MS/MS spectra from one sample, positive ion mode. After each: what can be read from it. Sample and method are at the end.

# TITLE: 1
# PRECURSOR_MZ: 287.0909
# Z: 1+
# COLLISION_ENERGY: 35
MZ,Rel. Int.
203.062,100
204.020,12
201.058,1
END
Tentative composition C16H15O5+. A better scan would help confirm this. Some main peaks are unassigned, so the spectrum may be mixed. Eluted at 75.3 min.

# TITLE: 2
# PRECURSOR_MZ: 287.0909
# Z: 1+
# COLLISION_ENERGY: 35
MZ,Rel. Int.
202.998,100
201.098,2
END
Tentative composition C16H15O5+. A better scan would help confirm this. Eluted at 75.4 min.
Candidates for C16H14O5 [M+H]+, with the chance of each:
- Oxypeucedanin, CC1(C)OC1COc1c2ccoc2cc2oc(=O)ccc12 (0.21)
- Pabulenol, C=C(C)C(O)COc1c2ccoc2cc2oc(=O)ccc12 (0.04)
- not listed (0.75)

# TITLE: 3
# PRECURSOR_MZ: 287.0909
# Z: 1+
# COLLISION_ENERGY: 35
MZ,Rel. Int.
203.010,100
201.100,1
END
Tentative composition C16H15O5+. A better scan would help confirm this. Some main peaks are unassigned, so the spectrum may be mixed. Eluted at 75.3 min.

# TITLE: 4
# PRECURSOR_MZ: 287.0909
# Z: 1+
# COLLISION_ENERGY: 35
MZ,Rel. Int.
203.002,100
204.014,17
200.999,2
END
Tentative composition C16H15O5+. A better scan would help confirm this. Some main peaks are unassigned, so the spectrum may be mixed. Eluted at 75.4 min.

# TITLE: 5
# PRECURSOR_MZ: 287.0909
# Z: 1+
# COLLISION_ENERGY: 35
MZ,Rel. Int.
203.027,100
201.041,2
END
Tentative composition C16H15O5+. A better scan would help confirm this. Some main peaks are unassigned, so the spectrum may be mixed. Eluted at 75.5 min.

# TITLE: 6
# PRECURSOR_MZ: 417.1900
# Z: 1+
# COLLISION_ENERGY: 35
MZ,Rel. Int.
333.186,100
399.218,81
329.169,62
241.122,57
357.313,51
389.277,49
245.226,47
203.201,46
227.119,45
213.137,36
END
No formula scored well. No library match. Eluted at 76.6 min.

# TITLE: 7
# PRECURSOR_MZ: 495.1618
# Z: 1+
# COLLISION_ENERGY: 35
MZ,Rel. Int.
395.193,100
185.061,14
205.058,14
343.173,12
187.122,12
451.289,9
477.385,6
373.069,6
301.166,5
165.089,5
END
No formula scored well. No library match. Eluted at 76.9 min.

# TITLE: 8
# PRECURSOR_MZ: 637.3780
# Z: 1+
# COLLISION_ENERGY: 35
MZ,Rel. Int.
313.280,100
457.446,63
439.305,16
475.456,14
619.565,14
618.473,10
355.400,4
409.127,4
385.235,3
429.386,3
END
Tentative composition C31H57O13+. Some main peaks are unassigned, so the spectrum may be mixed. Eluted at 79.3 min.

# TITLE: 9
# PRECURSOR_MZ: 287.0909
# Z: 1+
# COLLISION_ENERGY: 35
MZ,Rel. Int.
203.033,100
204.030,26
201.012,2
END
Tentative composition C16H15O5+. A better scan would help confirm this. Eluted at 75.3 min.

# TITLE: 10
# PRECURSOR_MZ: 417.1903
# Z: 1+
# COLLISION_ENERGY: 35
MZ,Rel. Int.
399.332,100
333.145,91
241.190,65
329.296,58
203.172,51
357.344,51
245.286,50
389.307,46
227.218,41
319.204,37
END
No formula scored well. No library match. Eluted at 76.7 min.

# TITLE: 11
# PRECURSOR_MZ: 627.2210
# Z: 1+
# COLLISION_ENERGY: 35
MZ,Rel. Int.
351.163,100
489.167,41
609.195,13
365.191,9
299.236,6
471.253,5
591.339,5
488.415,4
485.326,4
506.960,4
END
Tentative formulas, best first: C34H36NaO10+, score 0.09. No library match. Eluted at 78.2 min.

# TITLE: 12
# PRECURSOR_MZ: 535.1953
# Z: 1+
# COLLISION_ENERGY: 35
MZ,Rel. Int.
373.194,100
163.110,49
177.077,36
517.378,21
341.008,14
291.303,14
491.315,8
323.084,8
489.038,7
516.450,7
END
Tentative formulas, best first: C29H29F2N4O2S+, score 0.18. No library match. Eluted at 75.7 min.

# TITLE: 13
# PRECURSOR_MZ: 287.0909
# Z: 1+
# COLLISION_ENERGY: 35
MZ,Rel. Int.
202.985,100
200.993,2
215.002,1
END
Tentative composition C16H15O5+. A better scan would help confirm this. Some main peaks are unassigned, so the spectrum may be mixed. Eluted at 75.6 min.

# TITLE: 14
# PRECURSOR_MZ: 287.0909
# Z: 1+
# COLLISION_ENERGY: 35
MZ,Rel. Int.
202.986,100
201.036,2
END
Tentative composition C16H15O5+. A better scan would help confirm this. Some main peaks are unassigned, so the spectrum may be mixed. Eluted at 75.3 min.

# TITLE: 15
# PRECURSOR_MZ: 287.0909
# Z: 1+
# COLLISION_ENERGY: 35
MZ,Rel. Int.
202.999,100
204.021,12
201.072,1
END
Tentative composition C16H15O5+. A better scan would help confirm this. Eluted at 75.4 min.

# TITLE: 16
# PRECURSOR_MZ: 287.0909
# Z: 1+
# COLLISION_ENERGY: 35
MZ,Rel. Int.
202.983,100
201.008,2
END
Tentative composition C16H15O5+. A better scan would help confirm this. Some main peaks are unassigned, so the spectrum may be mixed. Eluted at 75.4 min.

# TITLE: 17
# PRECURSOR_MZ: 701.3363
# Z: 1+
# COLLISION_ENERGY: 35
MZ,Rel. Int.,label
553.352,100,C33H43N7O+•
539.480,73,
571.332,10,
391.475,6,
625.533,6,
682.838,3,
467.289,3,
683.558,2,
540.522,2,
449.307,2,
END
Tentatively Posaconazole, CCC(C(C)O)n1ncn(-c2ccc(N3CCN(c4ccc(OCC5COC(Cn6cncn6)(c6ccc(F)cc6F)C5)cc4)CC3)cc2)c1=O (C37H42F2N8O4, [M+H]+). Eluted at 77.4 min.
Candidates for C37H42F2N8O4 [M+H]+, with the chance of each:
- Posaconazole, CCC(C(C)O)n1ncn(-c2ccc(N3CCN(c4ccc(OCC5COC(Cn6cncn6)(c6ccc(F)cc6F)C5)cc4)CC3)cc2)c1=O (0.54)
- not listed (0.46)

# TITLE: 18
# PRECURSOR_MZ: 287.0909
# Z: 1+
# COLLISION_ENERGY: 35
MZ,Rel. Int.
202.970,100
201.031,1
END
Tentative composition C16H15O5+. A better scan would help confirm this. Some main peaks are unassigned, so the spectrum may be mixed. Eluted at 75.5 min.

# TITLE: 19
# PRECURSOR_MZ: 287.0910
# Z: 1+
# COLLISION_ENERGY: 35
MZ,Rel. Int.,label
203.035,100,C11H7O4+
202.181,4,
201.006,2,
END
Tentative composition C16H15O5+. Eluted at 75.6 min.
Candidates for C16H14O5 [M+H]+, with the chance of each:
- Oxypeucedanin, CC1(C)OC1COc1c2ccoc2cc2oc(=O)ccc12 (0.26)
- Pabulenol, C=C(C)C(O)COc1c2ccoc2cc2oc(=O)ccc12 (0.04)
- not listed (0.70)

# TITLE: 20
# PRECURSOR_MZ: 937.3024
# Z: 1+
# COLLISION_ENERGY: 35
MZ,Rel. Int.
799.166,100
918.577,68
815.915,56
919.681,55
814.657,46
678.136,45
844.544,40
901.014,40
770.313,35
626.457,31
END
Tentative composition C36H57O28+. Some main peaks are unassigned, so the spectrum may be mixed. Eluted at 77.9 min.

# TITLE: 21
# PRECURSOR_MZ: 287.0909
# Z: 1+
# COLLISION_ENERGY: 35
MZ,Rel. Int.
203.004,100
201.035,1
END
Tentative composition C16H15O5+. A better scan would help confirm this. Some main peaks are unassigned, so the spectrum may be mixed. Eluted at 75.3 min.

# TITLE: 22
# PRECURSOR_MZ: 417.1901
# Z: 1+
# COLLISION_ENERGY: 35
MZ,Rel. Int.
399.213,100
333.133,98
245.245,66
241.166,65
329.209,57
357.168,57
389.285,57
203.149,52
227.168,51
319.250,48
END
Losses from the precursor: C2H4O2 to 357.168. No formula scored well. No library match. Eluted at 76.6 min.

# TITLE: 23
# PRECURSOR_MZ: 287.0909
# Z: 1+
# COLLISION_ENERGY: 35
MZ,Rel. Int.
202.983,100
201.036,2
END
Tentative composition C16H15O5+. A better scan would help confirm this. Some main peaks are unassigned, so the spectrum may be mixed. Eluted at 75.4 min.

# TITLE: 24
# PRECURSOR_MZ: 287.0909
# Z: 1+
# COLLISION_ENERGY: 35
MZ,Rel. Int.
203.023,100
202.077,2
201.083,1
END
Tentative composition C16H15O5+. A better scan would help confirm this. Some main peaks are unassigned, so the spectrum may be mixed. Eluted at 75.5 min.

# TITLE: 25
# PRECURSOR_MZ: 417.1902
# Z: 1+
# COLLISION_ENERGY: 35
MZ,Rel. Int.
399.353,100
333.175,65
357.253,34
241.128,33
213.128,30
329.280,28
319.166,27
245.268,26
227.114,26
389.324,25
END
No formula scored well. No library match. Eluted at 76.8 min.

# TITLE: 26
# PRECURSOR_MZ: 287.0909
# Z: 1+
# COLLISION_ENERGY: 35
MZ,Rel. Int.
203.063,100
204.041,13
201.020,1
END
Tentative composition C16H15O5+. A better scan would help confirm this. Some main peaks are unassigned, so the spectrum may be mixed. Eluted at 75.4 min.

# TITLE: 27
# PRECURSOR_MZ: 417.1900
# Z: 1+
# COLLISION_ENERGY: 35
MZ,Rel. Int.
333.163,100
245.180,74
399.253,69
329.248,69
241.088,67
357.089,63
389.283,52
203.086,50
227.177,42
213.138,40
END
No formula scored well. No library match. Eluted at 76.4 min.

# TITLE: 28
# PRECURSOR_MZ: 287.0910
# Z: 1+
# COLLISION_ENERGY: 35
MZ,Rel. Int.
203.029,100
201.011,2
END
Tentative composition C16H15O5+. A better scan would help confirm this. Some main peaks are unassigned, so the spectrum may be mixed. Eluted at 75.7 min.

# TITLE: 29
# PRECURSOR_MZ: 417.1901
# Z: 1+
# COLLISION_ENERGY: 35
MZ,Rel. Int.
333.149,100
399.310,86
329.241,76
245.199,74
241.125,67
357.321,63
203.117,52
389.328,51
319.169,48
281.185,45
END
No formula scored well. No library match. Eluted at 76.5 min.

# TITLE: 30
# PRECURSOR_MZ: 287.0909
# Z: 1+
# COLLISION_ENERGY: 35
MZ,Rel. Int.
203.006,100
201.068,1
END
Tentative composition C16H15O5+. A better scan would help confirm this. Some main peaks are unassigned, so the spectrum may be mixed. Eluted at 75.4 min.

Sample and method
Listed for the study as a whole: Petroselinum crispum, blank sample
Mass spectrometer: LTQ-FT (Thermo Fisher Scientific)
This injection: organism: Petroselinum crispum; treatment: cultivation shelf grown, 15N labeled; tissue: root
Data set: LC-MS analysis of parsley
